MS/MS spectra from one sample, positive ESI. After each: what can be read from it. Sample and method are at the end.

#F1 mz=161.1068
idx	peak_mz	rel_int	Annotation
1	91.0539	5	C7H7+ (loss of C3H6N2)
2	103.0537	1
3	115.0538	20	C9H7+ (loss of CH6N2)
4	116.0536	5
5	117.0677	16
6	118.0619	3
7	127.0535	3
8	128.0535	4
9	129.0532	2
10	132.0787	2
11	142.0645	2
12	143.0722	39	C10H9N+•
13	144.0803	100	C10H10N+ (loss of NH3)
14	145.0834	10
15	146.0873	2
16	155.0600	17
17	156.0632	3
-> Likely Tryptamine, NCCc1c[nH]c2ccccc12 (C10H12N2, [M+H]+). Likely class: Indoles and derivatives. Retention 2.1 min.
Candidates for C10H12N2 [M+H]+, with the chance of each: Tryptamine, NCCc1c[nH]c2ccccc12: 83%; other: 17%

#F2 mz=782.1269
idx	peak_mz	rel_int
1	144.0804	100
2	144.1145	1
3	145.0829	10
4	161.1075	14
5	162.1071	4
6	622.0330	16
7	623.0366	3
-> Low-mass fragments fit 161.1075 C10H13N2+, 144.0804 C10H10N+. No confident formula. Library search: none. Retention 2.3 min.

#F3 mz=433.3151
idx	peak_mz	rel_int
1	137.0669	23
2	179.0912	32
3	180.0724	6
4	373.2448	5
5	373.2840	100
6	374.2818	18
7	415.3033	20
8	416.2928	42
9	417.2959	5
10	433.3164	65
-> C22H42N4NaO3+; most likely C22H42N4O3 as [M+Na]+. No structure assigned. Retention 6.3 min.

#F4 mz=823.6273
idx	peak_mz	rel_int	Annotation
1	113.0702	7	C5H9N2O+
2	114.0544	2
3	115.0854	3
4	121.1006	2
5	135.1163	1
6	137.1334	1
7	159.0762	74	C6H11N2O3+
8	160.0791	5
9	176.1018	2
10	219.2108	4
11	237.2218	9	C16H29O+
12	238.2273	1
13	349.2867	1
14	351.3017	3
15	377.2817	3
16	394.3055	1
17	395.2909	100
18	396.2943	25
19	397.2983	4
20	412.3183	7
21	413.3229	2
22	434.2964	2
-> A weak lead: FA 16:1 amide of citrulline, C22H41N3O4, [2M+H]+. Another ion of the same compound would help confirm this. Retention 7.0 min.

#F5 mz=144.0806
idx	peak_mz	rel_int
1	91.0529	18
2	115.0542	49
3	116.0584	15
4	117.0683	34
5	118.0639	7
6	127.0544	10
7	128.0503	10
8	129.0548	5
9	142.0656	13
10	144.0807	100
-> Ion formula probably C10H10N+. This scan alone may not settle the call. Retention 2.1 min.

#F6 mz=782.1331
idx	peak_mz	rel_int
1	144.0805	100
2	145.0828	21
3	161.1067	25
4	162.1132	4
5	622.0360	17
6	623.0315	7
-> Low-mass fragments fit 161.1067 C10H13N2+, 144.0805 C10H10N+. No confident formula. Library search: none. Retention 2.1 min.

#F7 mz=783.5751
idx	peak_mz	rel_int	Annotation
1	110.0708	18	C5H8N3+
2	156.0766	38	C6H10N3O2+
3	157.0800	3
4	346.2861	5
5	374.2821	3
6	392.2915	100
7	393.2954	27
8	394.2969	4
-> Ion formula probably C44H75N6O6+. Another ion of the same compound would help confirm this. Retention 6.2 min.

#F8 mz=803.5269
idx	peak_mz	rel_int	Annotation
1	75.0258	1
2	120.0470	1
3	148.0422	2
4	149.0260	5	C5H9O3S+
5	166.0531	100	C5H12NO3S+
6	167.0560	6
7	168.0499	4
8	292.2640	8	C19H34NO+
9	293.2686	2
10	338.2694	97	C20H36NO3+
11	339.2731	21
12	340.2775	2
13	384.2555	8	C21H38NO3S+
14	385.2593	1
15	400.1848	1
16	402.2677	55	C21H40NO4S+
17	403.2706	12
18	404.2682	4
19	406.1997	2
20	418.1916	1
21	424.2513	1
22	801.4449	1
-> C42H79N2O8S2+; most likely C21H39NO4S as [2M+H]+. No structure assigned. Another ion of the same compound would help confirm this. Retention 7.2 min.

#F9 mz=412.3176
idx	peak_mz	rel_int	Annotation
1	79.0542	2
2	81.0699	5	C6H9+
3	83.0856	4	C6H11+
4	93.0699	4
5	95.0853	7	C7H11+
6	97.1010	4
7	107.0849	4
8	109.1008	4
9	111.1166	2
10	113.0707	46	C5H9N2O+
11	114.0548	9	C5H8NO2+
12	114.0729	3
13	115.0860	8	C5H11N2O+
14	116.0702	3
15	121.1008	12	C9H13+
16	123.1161	4
17	135.1166	12	C10H15+
18	137.1321	4
19	141.0659	2
20	142.0495	2
21	149.1321	5	C11H17+
22	159.0764	100	C6H11N2O3+
23	160.0793	7
24	163.1487	2
25	219.2109	7	C16H27+
26	237.2218	9
27	238.2248	2
28	395.2911	4	C22H39N2O4+ (loss of NH3)
-> A weak lead: FA 16:1 amide of citrulline, C22H41N3O4, [M+H]+. Retention 7.0 min.

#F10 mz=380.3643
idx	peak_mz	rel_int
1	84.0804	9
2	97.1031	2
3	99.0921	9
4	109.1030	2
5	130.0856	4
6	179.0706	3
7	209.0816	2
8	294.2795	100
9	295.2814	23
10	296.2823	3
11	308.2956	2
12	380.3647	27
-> Ranked ion formulas (unconfirmed): C23H46N3O+ (score 0.61, explains 55%). Top candidate: [M+H]+ of C23H45N3O. If C23H46N3O+: fragments: 294.2795 C19H36NO+, 99.0921 C5H11N2+, 84.0804 C5H10N+. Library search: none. Retention 6.6 min.

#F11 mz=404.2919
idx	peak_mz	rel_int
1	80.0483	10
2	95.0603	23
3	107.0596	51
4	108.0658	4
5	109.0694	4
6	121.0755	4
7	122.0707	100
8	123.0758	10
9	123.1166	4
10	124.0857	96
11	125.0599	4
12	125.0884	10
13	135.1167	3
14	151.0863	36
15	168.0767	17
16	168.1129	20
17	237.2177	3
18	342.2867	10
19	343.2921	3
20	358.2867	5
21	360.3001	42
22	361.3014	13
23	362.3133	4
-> Mass differences fit CO2 to 360.3001. Low-mass fragments fit 168.1129 C8H14N3O+, 168.0767 C7H10N3O2+, 151.0863 C8H11N2O+, 122.0707 C6H8N3+, 107.0596 C6H7N2+, 95.0603 C5H7N2+. No confident formula. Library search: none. Retention 6.4 min.

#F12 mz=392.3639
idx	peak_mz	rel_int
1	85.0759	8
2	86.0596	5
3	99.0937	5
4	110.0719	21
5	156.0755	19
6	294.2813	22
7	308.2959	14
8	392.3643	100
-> Low-mass fragments fit 86.0596 C4H8NO+, 85.0759 C4H9N2+. No confident formula. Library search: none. Retention 6.7 min.

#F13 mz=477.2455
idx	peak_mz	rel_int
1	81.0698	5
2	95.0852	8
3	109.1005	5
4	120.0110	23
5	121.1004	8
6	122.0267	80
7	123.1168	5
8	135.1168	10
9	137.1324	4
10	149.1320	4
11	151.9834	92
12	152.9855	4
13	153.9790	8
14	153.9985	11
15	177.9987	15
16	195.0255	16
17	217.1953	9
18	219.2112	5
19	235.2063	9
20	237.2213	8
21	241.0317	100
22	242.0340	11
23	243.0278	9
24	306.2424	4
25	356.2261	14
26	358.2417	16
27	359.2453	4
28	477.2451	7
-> Low-mass fragments fit 135.1168 C10H15+, 121.1004 C9H13+, 95.0852 C7H11+. No confident formula. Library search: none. Retention 6.5 min.

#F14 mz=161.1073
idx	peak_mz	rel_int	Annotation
1	91.0533	5	C7H7+ (loss of C3H6N2)
2	102.0458	2
3	103.0507	2
4	115.0541	17	C9H7+ (loss of CH6N2)
5	116.0552	3
6	117.0674	17
7	118.0656	2
8	127.0544	2
9	128.0485	3
10	129.0514	2
11	142.0686	2
12	143.0725	38	C10H9N+•
13	144.0801	100	C10H10N+ (loss of NH3)
14	145.0647	4
15	145.0823	9
16	146.0634	2
17	155.0597	12
-> Likely Tryptamine, NCCc1c[nH]c2ccccc12 (C10H12N2, [M+H]+). Likely class: Indoles and derivatives. Retention 2.1 min.
Candidates for C10H12N2 [M+H]+, with the chance of each: Tryptamine, NCCc1c[nH]c2ccccc12: 83%; other: 17%

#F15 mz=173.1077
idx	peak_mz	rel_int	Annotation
1	78.9984	8
2	90.9037	12
3	108.9123	7
4	117.0594	6
5	122.0188	7
6	143.0735	7
7	144.0813	100	C10H10N+ (loss of CH3N)
8	145.0834	13
9	150.0161	6
-> Ion formula probably C11H13N2+. This spectrum alone may not be enough to confirm it. Retention 3.0 min.

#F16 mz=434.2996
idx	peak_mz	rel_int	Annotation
1	109.0726	3	C4H10N2Na+
2	137.0672	3
3	138.0527	5	C5H9NNaO2+
4	152.0791	30	C5H11N3NaO+
5	153.0634	13	C5H10N2NaO2+
6	154.0514	3
7	155.0784	3	C5H12N2NaO2+
8	159.0803	1
9	180.0776	2
10	181.0591	10
11	198.0848	44	C6H13N3NaO3+
12	199.0861	3
13	223.0934	1
14	249.1814	2
15	294.2694	2
16	319.1853	2
17	321.1385	2
18	363.2669	2
19	373.2812	3	C21H38N2NaO2+ (loss of CH3NO2)
20	391.2917	5	C21H40N2NaO3+ (loss of HNCO)
21	406.2699	2
22	417.2727	20	C22H38N2NaO4+ (loss of NH3)
23	418.2753	7
24	432.3979	1
25	434.2986	100	C22H41N3NaO4+ (precursor)
-> Likely the lipid FA 16:1 amide of citrulline (C22H41N3O4, [M+Na]+). Retention 7.0 min.

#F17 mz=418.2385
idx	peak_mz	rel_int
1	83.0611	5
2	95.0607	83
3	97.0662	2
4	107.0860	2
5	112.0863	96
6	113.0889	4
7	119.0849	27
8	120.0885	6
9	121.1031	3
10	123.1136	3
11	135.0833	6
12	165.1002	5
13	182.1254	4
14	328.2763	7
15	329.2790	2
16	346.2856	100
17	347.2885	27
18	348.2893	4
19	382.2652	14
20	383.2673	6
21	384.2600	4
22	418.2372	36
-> Low-mass fragments fit 119.0849 C9H11+, 112.0863 C5H10N3+, 95.0607 C5H7N2+. No confident formula. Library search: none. Retention 6.4 min.

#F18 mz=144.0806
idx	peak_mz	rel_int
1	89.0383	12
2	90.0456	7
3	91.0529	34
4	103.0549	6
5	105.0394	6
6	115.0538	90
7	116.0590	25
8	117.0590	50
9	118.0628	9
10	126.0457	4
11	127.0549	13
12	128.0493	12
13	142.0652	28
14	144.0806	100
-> Composition C10H10N+; not identified further. Retention 2.2 min.

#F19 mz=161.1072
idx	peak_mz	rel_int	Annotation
1	91.0537	7	C7H7+ (loss of C3H6N2)
2	103.0522	2
3	105.0438	1
4	115.0538	17	C9H7+ (loss of CH6N2)
5	116.0594	3
6	117.0682	20
7	118.0663	2
8	127.0538	3
9	128.0513	3
10	142.0648	3
11	143.0723	42	C10H9N+•
12	144.0800	100	C10H10N+ (loss of NH3)
13	145.0831	10
14	146.0622	2
15	155.0606	14
16	156.0625	1
-> Likely Tryptamine, NCCc1c[nH]c2ccccc12 (C10H12N2, [M+H]+). Likely class: Indoles and derivatives. Retention 2.2 min.
Candidates for C10H12N2 [M+H]+, with the chance of each: Tryptamine, NCCc1c[nH]c2ccccc12: 83%; other: 17%

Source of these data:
Acquired on: maXis
Sample: method: LC-MS/MS positive mode, maXis Q-ToF; run type: standard; material: synthetic N-acyl amide mixture from C16:1 fatty acid
Study: Synthetic mixtures of acyl amides
Accession: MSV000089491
